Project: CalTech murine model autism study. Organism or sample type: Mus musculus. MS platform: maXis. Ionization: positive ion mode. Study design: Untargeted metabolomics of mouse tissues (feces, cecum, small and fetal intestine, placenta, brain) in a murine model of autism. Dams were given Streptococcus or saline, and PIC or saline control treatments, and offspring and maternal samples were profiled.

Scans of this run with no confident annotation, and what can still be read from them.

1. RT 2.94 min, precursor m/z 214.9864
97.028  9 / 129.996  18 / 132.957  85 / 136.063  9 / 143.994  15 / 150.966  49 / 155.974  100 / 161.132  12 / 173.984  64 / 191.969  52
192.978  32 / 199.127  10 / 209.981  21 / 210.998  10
Likely inorganic or metal-containing ion. Estimated probability 0.80.

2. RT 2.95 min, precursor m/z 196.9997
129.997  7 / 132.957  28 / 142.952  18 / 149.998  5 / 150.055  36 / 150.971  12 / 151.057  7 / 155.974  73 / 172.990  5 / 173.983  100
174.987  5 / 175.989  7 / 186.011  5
Likely inorganic or metal-containing ion. Estimated probability 0.80.

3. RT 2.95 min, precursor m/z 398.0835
120.046  6 / 128.031  6 C3H7NNaO3+ / 136.035  6 / 136.061  8 C5H6N5+ / 147.060  12 / 148.996  14 / 158.041  9 / 250.092  14 / 251.056  6 C11H12N2O3P+ / 263.032  12
268.087  16 / 269.090  6 / 272.075  14 / 398.082  100 precursor
Ion C12H18N5NaO7P+, likely [M+Na]+ of C12H18N5O7P; structure open. A better scan would help confirm this. Estimated probability 0.73.
Possible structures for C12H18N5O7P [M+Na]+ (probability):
0.29 CCOP(=O)(O)OCC1OC(n2cnc3c(N)ncnc32)C(O)C1O
0.16 COP(=O)(OC)OCC1OC(n2cnc3c(N)ncnc32)C(O)C1O
0.06 CCOC1C(O)C(COP(=O)(O)O)OC1n1cnc2c(N)ncnc21
0.04 N(6),N(6)-dimethyl-AMP, CN(C)c1ncnc2c1ncn2C1OC(COP(=O)(O)O)C(O)C1O
0.04 Nc1ncnc2c1ncn2C1OC(COCCP(=O)(O)O)C(O)C1O
0.41 other

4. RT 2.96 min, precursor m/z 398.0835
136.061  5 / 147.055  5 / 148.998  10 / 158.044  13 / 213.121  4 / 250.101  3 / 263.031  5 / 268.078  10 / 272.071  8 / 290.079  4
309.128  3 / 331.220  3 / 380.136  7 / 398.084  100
Low-mass fragments fit 158.044 C6H8NO4+, 136.061 C5H6N5+. Possible markers: 136.061 (protonated adenine). Formula: undetermined. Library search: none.

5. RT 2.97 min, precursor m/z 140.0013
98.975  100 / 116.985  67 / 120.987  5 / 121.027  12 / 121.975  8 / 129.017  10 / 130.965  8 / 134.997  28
Likely inorganic or metal-containing ion. Estimated probability 0.80.

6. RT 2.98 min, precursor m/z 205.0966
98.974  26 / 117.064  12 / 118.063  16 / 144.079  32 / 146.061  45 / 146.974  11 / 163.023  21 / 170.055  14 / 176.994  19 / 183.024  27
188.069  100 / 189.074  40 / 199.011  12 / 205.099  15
Ion C11H13N2O2+, likely [M+H]+ of C11H12N2O2; structure open.

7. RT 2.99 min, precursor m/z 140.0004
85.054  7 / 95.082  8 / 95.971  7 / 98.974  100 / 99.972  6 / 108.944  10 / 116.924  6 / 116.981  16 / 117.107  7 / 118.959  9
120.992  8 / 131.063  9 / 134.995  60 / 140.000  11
Likely inorganic or metal-containing ion. Estimated probability 0.80.

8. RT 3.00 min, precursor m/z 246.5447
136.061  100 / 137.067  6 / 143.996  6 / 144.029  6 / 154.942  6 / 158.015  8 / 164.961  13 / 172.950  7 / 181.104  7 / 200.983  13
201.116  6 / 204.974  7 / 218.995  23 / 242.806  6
Formula: undetermined. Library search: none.

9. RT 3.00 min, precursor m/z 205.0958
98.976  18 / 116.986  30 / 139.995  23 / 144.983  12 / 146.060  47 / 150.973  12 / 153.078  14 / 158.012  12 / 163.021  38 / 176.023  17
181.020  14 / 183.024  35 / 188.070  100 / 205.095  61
Tentative composition C11H13N2O2+. A better scan would help confirm this.

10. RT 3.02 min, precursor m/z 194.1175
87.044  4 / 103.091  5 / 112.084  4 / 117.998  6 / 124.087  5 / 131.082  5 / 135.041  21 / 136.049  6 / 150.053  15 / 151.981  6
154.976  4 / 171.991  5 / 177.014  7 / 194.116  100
Tentative composition C11H16NO2+. A better scan would help confirm this.

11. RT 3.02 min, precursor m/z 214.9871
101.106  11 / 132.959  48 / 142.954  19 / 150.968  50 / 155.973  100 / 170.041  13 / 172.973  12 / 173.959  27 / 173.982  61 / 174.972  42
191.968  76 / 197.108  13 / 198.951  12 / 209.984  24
Likely inorganic or metal-containing ion. Estimated probability 0.80.

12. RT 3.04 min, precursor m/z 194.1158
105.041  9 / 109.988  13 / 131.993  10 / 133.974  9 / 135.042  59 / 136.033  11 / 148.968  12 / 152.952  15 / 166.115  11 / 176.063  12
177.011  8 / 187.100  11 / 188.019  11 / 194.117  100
Mass differences fit C3H9N to 135.042. Formula: undetermined. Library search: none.

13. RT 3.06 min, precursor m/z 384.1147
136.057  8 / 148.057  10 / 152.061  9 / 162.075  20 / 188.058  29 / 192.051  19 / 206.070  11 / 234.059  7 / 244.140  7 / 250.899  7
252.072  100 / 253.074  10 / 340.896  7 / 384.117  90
Mass differences fit C5H8O4 to 252.072. Low-mass fragments fit 162.075 C6H12NO4+. Formula: undetermined. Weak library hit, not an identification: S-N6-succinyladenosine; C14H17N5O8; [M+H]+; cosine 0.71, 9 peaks.

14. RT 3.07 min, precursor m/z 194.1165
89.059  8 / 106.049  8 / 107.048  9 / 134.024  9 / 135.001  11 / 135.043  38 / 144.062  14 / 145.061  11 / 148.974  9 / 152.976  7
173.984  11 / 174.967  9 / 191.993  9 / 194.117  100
Tentative composition C11H16NO2+. A better scan would help confirm this.

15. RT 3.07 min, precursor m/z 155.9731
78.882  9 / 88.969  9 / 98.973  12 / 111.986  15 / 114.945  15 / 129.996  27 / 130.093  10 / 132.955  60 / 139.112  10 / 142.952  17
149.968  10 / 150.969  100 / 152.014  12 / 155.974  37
Likely inorganic or metal-containing ion. Estimated probability 0.80.

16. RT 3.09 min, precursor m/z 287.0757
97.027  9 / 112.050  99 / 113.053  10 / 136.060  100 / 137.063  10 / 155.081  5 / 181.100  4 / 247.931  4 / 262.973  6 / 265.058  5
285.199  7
Low-mass fragments fit 155.081 C7H11N2O2+, 112.050 C4H6N3O+. Formula: undetermined. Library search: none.

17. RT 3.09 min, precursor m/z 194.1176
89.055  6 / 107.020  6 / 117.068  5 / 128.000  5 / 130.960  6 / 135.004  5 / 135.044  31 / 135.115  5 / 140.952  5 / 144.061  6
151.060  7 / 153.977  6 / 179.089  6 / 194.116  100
Tentative composition C11H16NO2+. A better scan would help confirm this.

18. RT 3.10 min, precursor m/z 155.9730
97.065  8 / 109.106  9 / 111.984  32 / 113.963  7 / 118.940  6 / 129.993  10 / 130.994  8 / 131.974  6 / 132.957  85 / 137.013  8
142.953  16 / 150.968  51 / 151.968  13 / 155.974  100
Likely inorganic or metal-containing ion. Estimated probability 0.80.

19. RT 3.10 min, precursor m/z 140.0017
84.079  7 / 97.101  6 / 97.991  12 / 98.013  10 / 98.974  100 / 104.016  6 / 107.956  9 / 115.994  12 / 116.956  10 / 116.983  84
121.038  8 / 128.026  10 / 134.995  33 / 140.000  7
Likely inorganic or metal-containing ion. A better scan would help confirm this. Estimated probability 0.78.

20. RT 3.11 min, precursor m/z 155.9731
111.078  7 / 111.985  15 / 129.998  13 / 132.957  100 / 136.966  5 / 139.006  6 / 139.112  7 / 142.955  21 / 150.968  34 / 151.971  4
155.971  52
Likely inorganic or metal-containing ion. Estimated probability 0.80.

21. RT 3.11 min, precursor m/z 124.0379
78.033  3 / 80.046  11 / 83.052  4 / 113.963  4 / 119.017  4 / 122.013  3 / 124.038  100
Likely inorganic or metal-containing ion. A better scan would help confirm this. Estimated probability 0.78.

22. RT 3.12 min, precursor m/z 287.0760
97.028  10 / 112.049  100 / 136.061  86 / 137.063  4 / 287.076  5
Low-mass fragments fit 136.061 C5H6N5+, 112.049 C4H6N3O+, 97.028 C5H5O2+. Possible markers: 136.061 (protonated adenine). Formula: undetermined. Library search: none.

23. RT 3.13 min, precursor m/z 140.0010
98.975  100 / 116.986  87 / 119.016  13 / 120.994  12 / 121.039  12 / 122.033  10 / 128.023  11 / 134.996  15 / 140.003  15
Likely inorganic or metal-containing ion. Estimated probability 0.80.

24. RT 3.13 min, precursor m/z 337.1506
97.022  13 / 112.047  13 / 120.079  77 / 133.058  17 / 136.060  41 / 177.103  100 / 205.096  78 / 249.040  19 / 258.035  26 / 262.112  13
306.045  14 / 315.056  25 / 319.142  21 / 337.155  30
Tentative composition C15H21N4O5+.

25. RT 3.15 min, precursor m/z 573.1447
97.028  18 C5H5O2+ / 112.050  17 C4H6N3O+ / 119.033  5 C4H7O4+ / 136.033  6 / 136.061  100 C5H6N5+ / 156.082  5 / 244.093  5 / 348.072  28 / 374.161  6 / 438.060  5
438.090  9 / 444.079  6 / 462.103  21 / 573.139  33 precursor
[M+H]+ of C19H25N8O11P; a weak lead is Nc1ccn(C2OC(CO)C(O)C2OP(=O)(O)OCC2OC(n3cnc4c(N)ncnc43)C(O)C2O)c(=O)n1 or something close to it. Estimated probability 0.51.
Possible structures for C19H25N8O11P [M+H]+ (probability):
0.18 Nc1ccn(C2OC(COP(=O)(O)OC3C(CO)OC(n4cnc5c(N)ncnc54)C3O)C(O)C2O)c(=O)n1
0.18 CpA, Nc1ccn(C2OC(CO)C(OP(=O)(O)OCC3OC(n4cnc5c(N)ncnc54)C(O)C3O)C2O)c(=O)n1
0.14 Nc1ccn(C2OC(COP(=O)(O)OC3C(O)C(CO)OC3n3cnc4c(N)ncnc43)C(O)C2O)c(=O)n1
0.08 Nc1ccn(C2OC(CO)C(O)C2OP(=O)(O)OCC2OC(n3cnc4c(N)ncnc43)C(O)C2O)c(=O)n1
0.42 other

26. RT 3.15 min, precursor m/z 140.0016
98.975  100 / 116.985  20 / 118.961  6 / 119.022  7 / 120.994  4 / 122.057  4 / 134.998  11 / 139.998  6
Likely inorganic or metal-containing ion. Estimated probability 0.80.

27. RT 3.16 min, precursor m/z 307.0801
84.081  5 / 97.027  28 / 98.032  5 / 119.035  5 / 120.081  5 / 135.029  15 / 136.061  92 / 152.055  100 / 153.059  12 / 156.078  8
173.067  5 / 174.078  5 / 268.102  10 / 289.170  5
Tentative composition C15H15O7+. The call may need more than this one scan. Some main peaks are unassigned, so the spectrum may be mixed.

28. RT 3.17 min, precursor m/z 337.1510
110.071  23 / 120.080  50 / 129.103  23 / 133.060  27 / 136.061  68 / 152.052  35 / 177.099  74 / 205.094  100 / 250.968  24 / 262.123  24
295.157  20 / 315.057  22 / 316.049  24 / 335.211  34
Low-mass fragments fit 120.080 C8H10N+. Possible markers: 120.080 (phenylalanine immonium). Formula: undetermined. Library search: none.

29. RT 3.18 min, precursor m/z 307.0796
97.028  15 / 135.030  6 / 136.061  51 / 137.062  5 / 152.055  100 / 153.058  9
Low-mass fragments fit 136.061 C5H6N5+, 97.028 C5H5O2+. Possible markers: 136.061 (protonated adenine). Formula: undetermined. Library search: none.
